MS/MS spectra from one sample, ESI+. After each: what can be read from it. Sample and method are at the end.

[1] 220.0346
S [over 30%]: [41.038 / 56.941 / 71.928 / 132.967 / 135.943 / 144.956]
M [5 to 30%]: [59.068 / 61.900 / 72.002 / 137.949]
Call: Reads as inorganic or metal-containing ion. (p = 0.65). Retention 0.4 min. CE 20.

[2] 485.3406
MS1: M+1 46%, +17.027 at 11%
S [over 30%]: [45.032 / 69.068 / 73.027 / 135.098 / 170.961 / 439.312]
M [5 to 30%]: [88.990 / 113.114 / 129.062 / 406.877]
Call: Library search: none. No confident formula. Low-mass fragments fit 73.027 C3H5O2+, 69.068 C5H9+, 45.032 C2H5O+. Retention 0.4 min. CE 20.

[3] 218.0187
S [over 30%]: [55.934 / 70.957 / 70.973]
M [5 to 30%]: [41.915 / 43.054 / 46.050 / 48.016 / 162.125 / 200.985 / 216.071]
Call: Reads as inorganic or metal-containing ion. This scan alone may not settle the call. (p = 0.76). Retention 0.4 min. CE 20.

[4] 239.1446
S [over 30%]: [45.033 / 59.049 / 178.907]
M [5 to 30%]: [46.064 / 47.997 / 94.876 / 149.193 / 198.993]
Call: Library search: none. No confident formula. Low-mass fragments fit 59.049 C3H7O+, 46.064 C2H8N+, 45.033 C2H5O+. The spectrum may be mixed. Retention 0.4 min. CE 20.

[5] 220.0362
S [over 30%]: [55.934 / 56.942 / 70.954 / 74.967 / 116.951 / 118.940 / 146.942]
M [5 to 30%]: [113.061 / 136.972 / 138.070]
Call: Reads as inorganic or metal-containing ion. (p = 0.65). Retention 0.4 min. CE 20.

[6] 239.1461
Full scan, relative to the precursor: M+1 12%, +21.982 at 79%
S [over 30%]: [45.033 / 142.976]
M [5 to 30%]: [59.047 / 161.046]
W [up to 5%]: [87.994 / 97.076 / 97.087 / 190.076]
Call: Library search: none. No confident formula. Low-mass fragments fit 59.047 C3H7O+, 45.033 C2H5O+. Retention 0.4 min. CE 20.

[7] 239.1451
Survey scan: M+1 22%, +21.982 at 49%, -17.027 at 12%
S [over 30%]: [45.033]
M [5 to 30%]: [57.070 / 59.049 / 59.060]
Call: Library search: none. Formula candidates: C14H23OS+ 0.18. Low-mass fragments fit 59.060 C2H7N2+, 59.049 C3H7O+, 57.070 C4H9+, 45.033 C2H5O+. Retention 0.4 min. CE 20.

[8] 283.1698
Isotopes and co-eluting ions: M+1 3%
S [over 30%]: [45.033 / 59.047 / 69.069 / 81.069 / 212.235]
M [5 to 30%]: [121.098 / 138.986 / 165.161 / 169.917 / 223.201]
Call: Ion formula probably C12H27O7+. This scan alone may not settle the call. Retention 0.4 min. CE 20.

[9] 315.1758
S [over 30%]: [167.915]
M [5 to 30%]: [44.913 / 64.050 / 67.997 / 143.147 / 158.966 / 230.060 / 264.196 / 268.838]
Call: Ion formula probably C14H28NaO6+. Some main peaks are unassigned, so the spectrum may be mixed. Retention 0.4 min. CE 20.

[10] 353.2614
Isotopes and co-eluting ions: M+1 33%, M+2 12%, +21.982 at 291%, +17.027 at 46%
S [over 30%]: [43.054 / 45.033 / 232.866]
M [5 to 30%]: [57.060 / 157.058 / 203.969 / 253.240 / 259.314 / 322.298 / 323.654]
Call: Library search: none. No confident formula. Low-mass fragments fit 45.033 C2H5O+, 43.054 C3H7+. Retention 0.4 min. CE 20.

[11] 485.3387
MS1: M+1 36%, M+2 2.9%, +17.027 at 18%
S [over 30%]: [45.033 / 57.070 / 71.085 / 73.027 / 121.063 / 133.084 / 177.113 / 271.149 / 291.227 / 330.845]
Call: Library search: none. Formula candidates: C26H49N2O4S+ 0.37. Low-mass fragments fit 73.027 C3H5O2+, 71.085 C5H11+, 57.070 C4H9+, 45.033 C2H5O+. Retention 0.4 min. CE 20.

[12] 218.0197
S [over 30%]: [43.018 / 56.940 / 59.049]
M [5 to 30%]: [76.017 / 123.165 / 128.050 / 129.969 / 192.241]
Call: Reads as inorganic or metal-containing ion. This scan alone may not settle the call. (p = 0.77). Retention 0.4 min. CE 20.

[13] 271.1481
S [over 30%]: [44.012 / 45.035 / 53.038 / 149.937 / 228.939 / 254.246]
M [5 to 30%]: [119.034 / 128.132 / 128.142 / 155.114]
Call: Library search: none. No confident formula. Low-mass fragments fit 128.142 C8H18N+, 45.035 C2H5O+. Retention 0.4 min. CE 20.

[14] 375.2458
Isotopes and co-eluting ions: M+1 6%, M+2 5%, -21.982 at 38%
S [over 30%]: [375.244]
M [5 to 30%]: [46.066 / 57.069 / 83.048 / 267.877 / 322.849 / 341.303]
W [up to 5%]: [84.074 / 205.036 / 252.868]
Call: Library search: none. No confident formula. Low-mass fragments fit 57.069 C4H9+, 46.066 C2H8N+. Retention 0.4 min. CE 20.

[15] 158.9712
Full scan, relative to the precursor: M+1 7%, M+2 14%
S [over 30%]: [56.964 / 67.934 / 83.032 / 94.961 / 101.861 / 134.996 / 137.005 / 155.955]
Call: Reads as inorganic or metal-containing ion. (p = 0.65). Retention 0.4 min. CE 20.

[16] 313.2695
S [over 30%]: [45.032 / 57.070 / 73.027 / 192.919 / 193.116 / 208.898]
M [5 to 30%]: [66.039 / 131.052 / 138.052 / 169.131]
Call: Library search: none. No confident formula. Low-mass fragments fit 73.027 C3H5O2+, 57.070 C4H9+, 45.032 C2H5O+. Retention 0.4 min. CE 20.

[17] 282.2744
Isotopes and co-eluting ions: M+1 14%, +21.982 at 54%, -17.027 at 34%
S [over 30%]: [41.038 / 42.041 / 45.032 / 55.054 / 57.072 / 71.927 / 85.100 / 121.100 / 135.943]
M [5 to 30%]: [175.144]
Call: Ion formula C18H36NO+; adduct and structure open. This scan alone may not settle the call. (p = 0.93). Retention 0.4 min. CE 20.
Fragment ions: 41.038 C3H5+; 45.032 C2H5O+; 55.054 C4H7+; 85.100 C6H13+; 121.100 C9H13+

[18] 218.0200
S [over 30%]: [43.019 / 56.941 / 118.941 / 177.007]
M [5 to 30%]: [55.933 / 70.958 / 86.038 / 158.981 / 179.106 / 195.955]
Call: Reads as inorganic or metal-containing ion. This scan alone may not settle the call. (p = 0.77). Retention 0.4 min. CE 20.

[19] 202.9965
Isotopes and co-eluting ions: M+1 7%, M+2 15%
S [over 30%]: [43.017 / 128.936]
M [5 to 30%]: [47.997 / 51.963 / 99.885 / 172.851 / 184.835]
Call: Reads as inorganic or metal-containing ion. (p = 0.65). Retention 0.4 min. CE 20.

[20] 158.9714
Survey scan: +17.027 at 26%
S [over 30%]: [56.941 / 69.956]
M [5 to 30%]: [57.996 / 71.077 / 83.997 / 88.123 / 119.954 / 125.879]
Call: Reads as inorganic or metal-containing ion. (p = 0.65). Retention 0.4 min. CE 20.

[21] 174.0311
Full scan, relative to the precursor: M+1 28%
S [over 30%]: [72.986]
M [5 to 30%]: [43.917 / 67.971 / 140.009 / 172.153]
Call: Reads as inorganic or metal-containing ion. (p = 0.65). Retention 0.4 min. CE 20.

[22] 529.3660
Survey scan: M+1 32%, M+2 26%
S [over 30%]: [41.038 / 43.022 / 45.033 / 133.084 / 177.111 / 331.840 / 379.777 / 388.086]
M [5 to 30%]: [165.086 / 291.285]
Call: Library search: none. No confident formula. Low-mass fragments fit 45.033 C2H5O+, 41.038 C3H5+. Retention 0.4 min. CE 20.

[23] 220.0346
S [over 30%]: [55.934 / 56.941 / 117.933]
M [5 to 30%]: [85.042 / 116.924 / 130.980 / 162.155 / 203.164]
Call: Reads as inorganic or metal-containing ion. (p = 0.65). Retention 0.4 min. CE 20.

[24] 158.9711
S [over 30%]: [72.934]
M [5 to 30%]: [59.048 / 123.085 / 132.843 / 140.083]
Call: Reads as inorganic or metal-containing ion. This scan alone may not settle the call. (p = 0.78). Retention 0.4 min. CE 20.

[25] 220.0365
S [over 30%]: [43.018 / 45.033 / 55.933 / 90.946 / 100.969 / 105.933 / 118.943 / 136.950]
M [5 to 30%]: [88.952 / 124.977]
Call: Reads as inorganic or metal-containing ion. (p = 0.65). Retention 0.4 min. CE 20.

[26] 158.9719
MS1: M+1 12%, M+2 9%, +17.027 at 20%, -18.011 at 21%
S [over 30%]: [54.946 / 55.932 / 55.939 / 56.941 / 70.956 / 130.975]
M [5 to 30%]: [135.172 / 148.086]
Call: Reads as inorganic or metal-containing ion. (p = 0.80). Retention 0.4 min. CE 20.

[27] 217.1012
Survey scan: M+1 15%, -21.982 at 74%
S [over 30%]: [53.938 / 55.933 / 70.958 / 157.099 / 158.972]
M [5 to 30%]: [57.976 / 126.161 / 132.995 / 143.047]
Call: Reads as inorganic or metal-containing ion. This scan alone may not settle the call. (p = 0.77). Retention 0.4 min. CE 20.

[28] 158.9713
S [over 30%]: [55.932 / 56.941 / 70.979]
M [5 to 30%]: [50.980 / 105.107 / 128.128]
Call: Reads as inorganic or metal-containing ion. (p = 0.65). Retention 0.4 min. CE 20.

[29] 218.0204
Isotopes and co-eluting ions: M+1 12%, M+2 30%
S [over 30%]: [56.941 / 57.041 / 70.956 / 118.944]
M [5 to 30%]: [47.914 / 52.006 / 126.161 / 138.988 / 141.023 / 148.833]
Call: Reads as inorganic or metal-containing ion. This scan alone may not settle the call. (p = 0.78). Retention 0.4 min. CE 20.

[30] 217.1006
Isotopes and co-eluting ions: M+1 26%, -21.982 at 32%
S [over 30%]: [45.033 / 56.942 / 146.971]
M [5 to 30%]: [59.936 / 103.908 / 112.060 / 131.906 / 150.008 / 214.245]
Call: Reads as inorganic or metal-containing ion. This scan alone may not settle the call. (p = 0.77). Retention 0.5 min. CE 20.

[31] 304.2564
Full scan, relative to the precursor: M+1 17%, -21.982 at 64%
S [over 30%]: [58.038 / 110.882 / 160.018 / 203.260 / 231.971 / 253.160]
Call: Ion formula probably C18H35NNaO+. This ion alone may not settle the call. Retention 0.5 min. CE 20.

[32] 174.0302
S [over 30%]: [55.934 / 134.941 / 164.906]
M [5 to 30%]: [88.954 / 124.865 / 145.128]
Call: Reads as inorganic or metal-containing ion. (p = 0.65). Retention 0.5 min. CE 20.

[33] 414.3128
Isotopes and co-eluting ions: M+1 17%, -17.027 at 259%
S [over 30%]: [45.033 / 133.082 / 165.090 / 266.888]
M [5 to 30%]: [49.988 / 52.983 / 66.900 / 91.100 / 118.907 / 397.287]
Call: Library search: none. Formula candidates: C25H40N3O2+ 0.15. Losses from the precursor: NH3 to 397.287. Low-mass fragments fit 45.033 C2H5O+. Retention 0.5 min. CE 20.

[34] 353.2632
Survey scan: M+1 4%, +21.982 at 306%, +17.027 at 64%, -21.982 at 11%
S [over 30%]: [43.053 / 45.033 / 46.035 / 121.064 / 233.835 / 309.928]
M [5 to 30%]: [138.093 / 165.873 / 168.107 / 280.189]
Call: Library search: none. No confident formula. Low-mass fragments fit 45.033 C2H5O+, 43.053 C3H7+. Retention 0.5 min. CE 20.

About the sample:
Organism: Homo sapiens
Acquired on: Bruker TIMS tof MS
Study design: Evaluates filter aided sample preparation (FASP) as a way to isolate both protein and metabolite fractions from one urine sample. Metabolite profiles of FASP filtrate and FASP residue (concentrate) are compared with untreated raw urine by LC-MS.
Extract: untreated raw urine
Material: urine
Sample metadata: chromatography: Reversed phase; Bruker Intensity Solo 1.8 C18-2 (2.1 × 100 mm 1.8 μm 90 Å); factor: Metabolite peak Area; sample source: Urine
Title: Evaluation of FASP protocol for a mass spectrometry based multiomics analysis of urine sample
